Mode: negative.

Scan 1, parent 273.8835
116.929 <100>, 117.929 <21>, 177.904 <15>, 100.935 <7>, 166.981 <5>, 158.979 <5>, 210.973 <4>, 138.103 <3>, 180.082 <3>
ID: Reads as inorganic or metal-containing ion. Estimated probability 0.80. The spectrum may be mixed. Retention 4.9 min. Energy setting: 30.

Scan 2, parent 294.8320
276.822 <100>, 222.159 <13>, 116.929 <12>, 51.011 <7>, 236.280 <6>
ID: Reads as inorganic or metal-containing ion. Estimated probability 0.80. Retention 4.8 min. Energy setting: 30.

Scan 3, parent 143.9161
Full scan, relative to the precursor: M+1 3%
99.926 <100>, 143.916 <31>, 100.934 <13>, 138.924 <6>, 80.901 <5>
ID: Reads as inorganic or metal-containing ion. Estimated probability 0.65. Retention 4.8 min. Energy setting: 30.

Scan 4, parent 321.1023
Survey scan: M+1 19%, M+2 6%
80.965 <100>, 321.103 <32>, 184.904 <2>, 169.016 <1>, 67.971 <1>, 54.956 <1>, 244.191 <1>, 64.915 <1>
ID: Formula candidates: C13H21O7S-, score 0.08. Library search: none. Retention 4.8 min. Energy setting: 30.

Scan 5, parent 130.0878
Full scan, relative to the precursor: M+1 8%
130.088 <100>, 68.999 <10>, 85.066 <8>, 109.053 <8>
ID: C6H12NO2-; most likely C6H13NO2 as [M-H]-. No structure assigned. Estimated probability 0.79. Retention 4.9 min. Energy setting: 30.
Peaks:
  68.999 = C3HO2-
  85.066 = C5H9O-
  130.088 = C6H12NO2- (precursor)

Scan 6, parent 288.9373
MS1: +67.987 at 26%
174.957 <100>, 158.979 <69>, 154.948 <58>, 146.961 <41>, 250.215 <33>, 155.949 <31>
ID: Reads as inorganic or metal-containing ion. Estimated probability 0.80. Retention 4.9 min. Energy setting: 30.

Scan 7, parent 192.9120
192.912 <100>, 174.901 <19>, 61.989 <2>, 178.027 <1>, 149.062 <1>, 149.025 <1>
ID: Reads as inorganic or metal-containing ion. Estimated probability 0.80. Retention 4.8 min. Energy setting: 30.

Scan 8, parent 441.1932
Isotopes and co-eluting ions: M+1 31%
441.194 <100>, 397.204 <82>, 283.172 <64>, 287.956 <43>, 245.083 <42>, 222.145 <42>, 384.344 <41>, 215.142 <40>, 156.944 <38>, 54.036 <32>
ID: Ion formula probably C25H29O7-. Retention 4.9 min. Energy setting: 30.

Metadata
Mass spectrometer: Thermo Orbitrap Exploris 120
Preparation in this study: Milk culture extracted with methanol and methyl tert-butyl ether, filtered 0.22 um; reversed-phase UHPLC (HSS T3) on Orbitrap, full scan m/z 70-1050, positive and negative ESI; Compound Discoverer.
Material: sterilized milk culture
Treatment: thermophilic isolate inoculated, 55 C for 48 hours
Group: thermophile
Method: negative ion mode
Strain: isolate FR1
Data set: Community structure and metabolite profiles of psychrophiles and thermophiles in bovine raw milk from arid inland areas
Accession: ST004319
